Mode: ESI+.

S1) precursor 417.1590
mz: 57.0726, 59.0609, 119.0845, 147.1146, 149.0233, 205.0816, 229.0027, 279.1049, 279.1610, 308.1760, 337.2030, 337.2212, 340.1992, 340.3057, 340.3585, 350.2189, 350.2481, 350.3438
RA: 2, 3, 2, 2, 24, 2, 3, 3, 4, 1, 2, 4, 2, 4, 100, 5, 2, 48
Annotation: Best ion formula, uncertain: C26H26O3P+. Possibly formed in the source. Some main peaks are unassigned, so the spectrum may be mixed. tR 5.1 min.

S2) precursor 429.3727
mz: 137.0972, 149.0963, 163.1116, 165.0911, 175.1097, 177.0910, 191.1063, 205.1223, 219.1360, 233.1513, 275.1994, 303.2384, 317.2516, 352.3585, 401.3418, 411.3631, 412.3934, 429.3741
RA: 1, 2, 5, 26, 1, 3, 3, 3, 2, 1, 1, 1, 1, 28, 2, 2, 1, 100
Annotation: Best ion formula, uncertain: C29H49O2+. Confidence 0.59. tR 5.4 min.
Peak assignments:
  429.3741 = precursor
  411.3631 = C29H47O+ (loss of H2O)
  401.3418 = C27H45O2+ (loss of C2H4)
  205.1223 = C13H17O2+
  191.1063 = C12H15O2+
  177.0910 = C11H13O2+
  165.0911 = C10H13O2+
  163.1116 = C11H15O+
  149.0963 = C10H13O+
  137.0972 = C9H13O+
Ranked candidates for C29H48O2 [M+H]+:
  CC(=CCCC(C)CCCC1(C)CCc2c(C)c(O)c(C)c(C)c2O1)CCCC(C)C, p=0.30
  not listed, p=0.70

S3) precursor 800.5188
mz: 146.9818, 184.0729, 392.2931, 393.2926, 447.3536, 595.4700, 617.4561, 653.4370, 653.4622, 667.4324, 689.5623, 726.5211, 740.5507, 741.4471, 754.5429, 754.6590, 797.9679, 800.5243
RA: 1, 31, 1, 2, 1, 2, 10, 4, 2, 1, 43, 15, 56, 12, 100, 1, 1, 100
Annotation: Best ion formula, uncertain: C44H76NNaO8P+. This ion alone may not settle the call. tR 5.4 min.

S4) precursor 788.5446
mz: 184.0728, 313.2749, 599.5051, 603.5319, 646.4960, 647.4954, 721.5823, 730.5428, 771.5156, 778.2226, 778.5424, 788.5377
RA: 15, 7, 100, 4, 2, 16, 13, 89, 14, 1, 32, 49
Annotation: Best ion formula, uncertain: C42H79NO10P+. Confidence 0.86. tR 5.5 min.
Peak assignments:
  788.5377 = precursor
  771.5156 = C42H76O10P+ (loss of NH3)
  599.5051 = C39H67O4+ (loss of C3H12NO6P)
  313.2749 = C19H37O3+
  184.0728 = C5H15NO4P+

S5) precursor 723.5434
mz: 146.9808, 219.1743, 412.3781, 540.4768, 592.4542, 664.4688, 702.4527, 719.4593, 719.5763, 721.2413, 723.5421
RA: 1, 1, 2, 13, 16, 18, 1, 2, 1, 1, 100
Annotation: Ion C39H77N2NaO6P+, likely [M+Na]+ of C39H77N2O6P; structure open. Confidence 0.91. tR 5.2 min.
Peak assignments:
  723.5421 = precursor
  664.4688 = C36H68NNaO6P+ (loss of C3H9N)
  412.3781 = C25H50NO3+
  219.1743 = C15H23O+

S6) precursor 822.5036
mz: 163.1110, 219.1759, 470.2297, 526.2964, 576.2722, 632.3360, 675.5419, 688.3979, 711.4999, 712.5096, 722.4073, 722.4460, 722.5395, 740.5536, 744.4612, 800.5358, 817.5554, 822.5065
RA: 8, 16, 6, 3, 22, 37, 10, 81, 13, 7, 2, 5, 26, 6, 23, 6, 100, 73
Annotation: Best ion formula, uncertain: C48H69N3NaO7+. This ion alone may not settle the call. Confidence 0.66. tR 5.1 min.
Peak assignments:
  822.5065 = precursor
  712.5096 = C45H66N3O4+ (loss of C3H3NaO3)
  219.1759 = C15H23O+
  163.1110 = C11H15O+

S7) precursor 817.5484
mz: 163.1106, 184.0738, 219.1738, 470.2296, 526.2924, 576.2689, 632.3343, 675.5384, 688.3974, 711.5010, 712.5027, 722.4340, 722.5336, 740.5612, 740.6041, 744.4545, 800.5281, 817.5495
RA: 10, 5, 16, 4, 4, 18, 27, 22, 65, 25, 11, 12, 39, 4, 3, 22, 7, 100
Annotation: Best ion formula, uncertain: C48H73N4O7+. A better scan would help confirm this. Confidence 0.71. tR 5.1 min.
Peak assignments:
  817.5495 = precursor
  744.4545 = C44H62N3O7+ (loss of C4H11N)
  722.5336 = C45H72NO6+ (loss of C3HN3O)
  688.3974 = C40H54N3O7+ (loss of C8H19N)
  632.3343 = C36H46N3O7+ (loss of C12H27N)
  576.2689 = C32H38N3O7+
  219.1738 = C15H23O+
  163.1106 = C9H13N3+•

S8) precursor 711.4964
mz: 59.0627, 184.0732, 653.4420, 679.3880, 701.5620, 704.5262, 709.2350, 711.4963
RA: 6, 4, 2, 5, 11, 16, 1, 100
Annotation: Best ion formula, uncertain: C42H67N2O7+. This ion alone may not settle the call. tR 5.3 min.

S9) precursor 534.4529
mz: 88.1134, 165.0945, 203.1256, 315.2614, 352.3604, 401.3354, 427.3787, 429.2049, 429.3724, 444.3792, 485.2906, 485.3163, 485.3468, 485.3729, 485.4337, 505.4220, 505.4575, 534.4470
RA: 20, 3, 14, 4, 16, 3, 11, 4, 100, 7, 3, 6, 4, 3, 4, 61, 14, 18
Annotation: Best ion formula, uncertain: C33H60NO4+. Confidence 0.81. tR 5.4 min.
Peak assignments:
  534.4470 = precursor
  505.4220 = C32H57O4+ (loss of CH3N)
  429.3724 = C29H49O2+ (loss of C4H11NO2)
  427.3787 = C26H51O4+ (loss of C7H9N)
  352.3604 = C23H46NO+ (loss of C10H14O3)
  88.1134 = C5H14N+

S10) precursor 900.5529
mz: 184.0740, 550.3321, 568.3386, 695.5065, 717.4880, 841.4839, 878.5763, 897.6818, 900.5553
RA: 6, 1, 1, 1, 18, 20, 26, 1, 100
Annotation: Best ion formula, uncertain: C52H80NNaO8P+. Confidence 0.78. tR 5.5 min.
Peak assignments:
  900.5553 = precursor
  841.4839 = C49H71NaO8P+ (loss of C3H9N)

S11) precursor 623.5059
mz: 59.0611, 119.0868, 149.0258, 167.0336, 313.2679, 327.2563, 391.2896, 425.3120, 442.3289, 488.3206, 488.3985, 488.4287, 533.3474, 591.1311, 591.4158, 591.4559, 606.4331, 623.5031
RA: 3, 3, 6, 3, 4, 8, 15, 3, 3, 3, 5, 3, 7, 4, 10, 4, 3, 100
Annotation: By mass alone: 119.0868 C9H11+, 59.0611 C2H7N2+. tR 5.1 min.

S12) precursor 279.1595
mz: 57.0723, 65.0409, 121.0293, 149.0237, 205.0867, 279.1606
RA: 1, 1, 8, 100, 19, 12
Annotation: [M+H]+ of C16H22O4; a weak lead is Dibutyl phthalate, CCCCOC(=O)c1ccccc1C(=O)OCCCC or something close to it. Confidence 0.52. tR 5.4 min.
Peak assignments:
  279.1606 = precursor
  205.0867 = C12H13O3+ (loss of C4H10O)
  149.0237 = C8H5O3+ (loss of C8H18O)
  121.0293 = C7H5O2+ (loss of C9H18O2)
Ranked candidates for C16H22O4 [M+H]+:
  Octyl hydrogen phthalate, CCCCCCCCOC(=O)c1ccccc1C(=O)O, p=0.30
  Dibutyl phthalate, CCCCOC(=O)c1ccccc1C(=O)OCCCC, p=0.14
  Diisobutyl phthalate, CC(C)COC(=O)c1ccccc1C(=O)OCC(C)C, p=0.04
  Butyl isobutyl phthalate, CCCCOC(=O)c1ccccc1C(=O)OCC(C)C, p=0.04
  not listed, p=0.48

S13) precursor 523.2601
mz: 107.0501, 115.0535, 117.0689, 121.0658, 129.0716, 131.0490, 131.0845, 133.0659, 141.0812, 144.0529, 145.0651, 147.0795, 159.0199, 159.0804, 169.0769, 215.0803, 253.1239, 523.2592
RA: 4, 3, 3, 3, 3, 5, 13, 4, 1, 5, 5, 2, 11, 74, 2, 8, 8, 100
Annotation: Candidate ion formulas, none certain: C33H35N2O4+ (91% of fragment height). By mass alone: 107.0501 C7H7O+. tR 5.3 min.

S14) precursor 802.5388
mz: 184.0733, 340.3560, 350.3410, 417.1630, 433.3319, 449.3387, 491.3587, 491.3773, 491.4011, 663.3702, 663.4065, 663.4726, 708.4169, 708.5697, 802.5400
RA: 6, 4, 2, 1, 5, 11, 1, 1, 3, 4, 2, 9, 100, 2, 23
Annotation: Best ion formula, uncertain: C46H77NO8P+. Some main peaks are unassigned, so the spectrum may be mixed. tR 5.1 min.

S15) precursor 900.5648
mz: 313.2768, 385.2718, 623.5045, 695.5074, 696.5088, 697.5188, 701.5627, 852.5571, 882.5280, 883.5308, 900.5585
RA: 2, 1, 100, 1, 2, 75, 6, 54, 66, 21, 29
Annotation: Best ion formula, uncertain: C47H83NO13P+. Confidence 0.57. tR 5.2 min.
Peak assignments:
  900.5585 = precursor
  882.5280 = C47H79O13P+•
  701.5627 = C44H78O4P+ (loss of C3H5NO9)
  697.5188 = C40H74O7P+

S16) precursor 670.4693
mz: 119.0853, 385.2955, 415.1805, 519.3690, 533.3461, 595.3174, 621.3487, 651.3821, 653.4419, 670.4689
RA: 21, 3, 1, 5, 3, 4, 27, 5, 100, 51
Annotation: Ion C40H64NO7+, likely [M+NH4]+ of C40H60O7; structure open. Confidence 0.76. tR 5.3 min.
Peak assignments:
  670.4689 = precursor
  653.4419 = C40H61O7+ (loss of NH3)
  519.3690 = C31H51O6+ (loss of C9H13NO)
  119.0853 = C9H11+
Ranked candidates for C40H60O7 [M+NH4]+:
  CCCCCCCCCCCCCCCCCC(=O)OCC(O)C1OC(c2ccc(C)cc2)OC2COC(c3ccc(C)cc3)OC21, p=0.30
  CCCCCCCCCCCCCCCCCC(=O)OCC(O)C1OC(c2ccc(C)c(C)c2)OC2COC(c3ccccc3)OC21 (in silico), p=0.03
  CCCCCCCCCCCCCCCC(=O)OCC(O)C1OC(c2ccc(CC)cc2)OC2COC(c3ccc(CC)cc3)OC21 (in silico), p=0.03
  not listed, p=0.64

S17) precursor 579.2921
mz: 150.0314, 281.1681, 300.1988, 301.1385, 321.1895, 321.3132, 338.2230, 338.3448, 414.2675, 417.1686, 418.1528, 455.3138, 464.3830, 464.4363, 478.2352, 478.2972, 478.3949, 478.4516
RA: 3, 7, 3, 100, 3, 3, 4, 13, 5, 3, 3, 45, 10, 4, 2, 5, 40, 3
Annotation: Best ion formula, uncertain: C32H44NaO8+. A better scan would help confirm this. tR 5.1 min.

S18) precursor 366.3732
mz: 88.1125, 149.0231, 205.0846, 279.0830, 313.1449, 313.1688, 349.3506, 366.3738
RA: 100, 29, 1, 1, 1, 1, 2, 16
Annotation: Best ion formula, uncertain: C24H48NO+. Confidence 0.86. tR 5.4 min.
Peak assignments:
  366.3738 = precursor
  88.1125 = C5H14N+
Ranked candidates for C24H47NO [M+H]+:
  N-pentylnonadec-9-enamide, CCCCCCCCCC=CCCCCCCCC(=O)NCCCCC, p=0.27
  not listed, p=0.73

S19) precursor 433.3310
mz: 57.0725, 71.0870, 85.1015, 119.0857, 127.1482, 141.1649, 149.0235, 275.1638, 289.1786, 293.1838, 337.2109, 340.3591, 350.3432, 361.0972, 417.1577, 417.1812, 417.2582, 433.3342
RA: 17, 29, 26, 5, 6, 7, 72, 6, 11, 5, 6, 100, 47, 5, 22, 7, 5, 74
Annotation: Ion C27H45O4+, likely [M+H]+ of C27H44O4; structure open. tR 5.1 min.

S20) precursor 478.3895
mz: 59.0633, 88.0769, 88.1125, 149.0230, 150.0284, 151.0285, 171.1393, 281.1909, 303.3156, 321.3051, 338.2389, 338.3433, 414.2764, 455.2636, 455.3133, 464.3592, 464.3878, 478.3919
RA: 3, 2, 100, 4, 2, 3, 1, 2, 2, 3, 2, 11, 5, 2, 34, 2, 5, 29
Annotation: Best ion formula, uncertain: C29H52NO4+. Confidence 0.52. tR 5.1 min.
Peak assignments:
  478.3919 = precursor
  338.3433 = C22H44NO+ (loss of C7H8O3)
  88.1125 = C5H14N+

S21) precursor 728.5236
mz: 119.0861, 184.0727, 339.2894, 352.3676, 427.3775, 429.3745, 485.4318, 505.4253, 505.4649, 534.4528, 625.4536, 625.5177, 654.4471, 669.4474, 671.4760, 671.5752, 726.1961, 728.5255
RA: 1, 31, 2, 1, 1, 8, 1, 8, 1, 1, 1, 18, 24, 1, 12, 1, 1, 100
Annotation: Probably PC 32:3, C40H74NO8P, as [M+H]+. Confidence 0.81. tR 5.4 min.
Peak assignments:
  728.5255 = precursor
  669.4474 = C37H66O8P+ (loss of C3H9N)
  654.4471 = C36H65NO7P+ (loss of C4H10O)
  534.4528 = C33H60NO4+ (loss of C7H15O4P)
  505.4253 = C32H57O4+
  429.3745 = C29H49O2+
  339.2894 = C21H39O3+
  184.0727 = C5H15NO4P+

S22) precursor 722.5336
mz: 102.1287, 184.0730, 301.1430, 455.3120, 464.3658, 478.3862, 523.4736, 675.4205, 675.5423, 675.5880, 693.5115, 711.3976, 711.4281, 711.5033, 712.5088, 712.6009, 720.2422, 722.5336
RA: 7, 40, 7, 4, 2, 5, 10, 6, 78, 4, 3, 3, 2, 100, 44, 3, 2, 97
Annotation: Best ion formula, uncertain: C38H77NO9P+. tR 5.1 min.

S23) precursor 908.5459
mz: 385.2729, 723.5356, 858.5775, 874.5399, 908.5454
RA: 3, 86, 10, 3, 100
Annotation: Best ion formula, uncertain: C52H79NO10P+. Confidence 0.88. tR 5.2 min.

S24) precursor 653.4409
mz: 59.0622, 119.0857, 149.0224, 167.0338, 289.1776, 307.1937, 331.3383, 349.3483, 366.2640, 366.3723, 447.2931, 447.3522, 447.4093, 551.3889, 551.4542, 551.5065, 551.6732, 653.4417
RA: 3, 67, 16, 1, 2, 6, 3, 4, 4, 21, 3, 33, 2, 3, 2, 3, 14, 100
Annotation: Best ion formula, uncertain: C40H61O7+. This ion alone may not settle the call. Confidence 0.82. tR 5.4 min.
Peak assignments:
  653.4417 = precursor
  447.2931 = C30H39O3+
  349.3483 = C24H45O+
  149.0224 = C8H5O3+
  119.0857 = C9H11+

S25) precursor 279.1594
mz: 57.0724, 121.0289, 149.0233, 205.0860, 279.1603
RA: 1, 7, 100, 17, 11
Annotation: [M+H]+ of C16H22O4; a weak lead is Dibutyl phthalate, CCCCOC(=O)c1ccccc1C(=O)OCCCC or something close to it. Confidence 0.52. tR 5.1 min.
Peak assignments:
  279.1603 = precursor
  205.0860 = C12H13O3+ (loss of C4H10O)
  149.0233 = C8H5O3+ (loss of C8H18O)
  121.0289 = C7H5O2+ (loss of C9H18O2)
Ranked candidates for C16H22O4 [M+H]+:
  Dibutyl phthalate, CCCCOC(=O)c1ccccc1C(=O)OCCCC, p=0.36
  Octyl hydrogen phthalate, CCCCCCCCOC(=O)c1ccccc1C(=O)O, p=0.09
  Butyl isobutyl phthalate, CCCCOC(=O)c1ccccc1C(=O)OCC(C)C, p=0.09
  Diisobutyl phthalate, CC(C)COC(=O)c1ccccc1C(=O)OCC(C)C, p=0.06
  not listed, p=0.40

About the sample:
Sample origin: Mus musculus
This injection: time: 1 year old; material: retinal tissue; genotype: wild type
Study: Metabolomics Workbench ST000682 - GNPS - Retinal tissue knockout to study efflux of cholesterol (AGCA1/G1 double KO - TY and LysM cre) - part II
Keywords: Metabolomics Workbench, ST000682, MS analysis
